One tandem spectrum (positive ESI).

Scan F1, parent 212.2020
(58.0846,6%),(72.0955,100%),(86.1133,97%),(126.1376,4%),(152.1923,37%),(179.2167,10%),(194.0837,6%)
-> Ion formula C13H26NO+; adduct and structure open. This scan alone may not settle the call. Much of the strong signal is not assigned to this ion. Eluted at 1889 s.

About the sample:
Sample origin: Homo sapiens
Instrument: LTQ Orbitrap Velos
Study design: Lipidomics of human HEK293T cells to see how SARS-CoV-2 changes host lipids. Cells were either infected with SARS-CoV-2 or mock-infected, or transfected with individual viral proteins or an empty vector control.
Sample: treatment: viral protein NSP5 plasmid; material: cells; strain: HEK293T; time: 48 h
Dataset: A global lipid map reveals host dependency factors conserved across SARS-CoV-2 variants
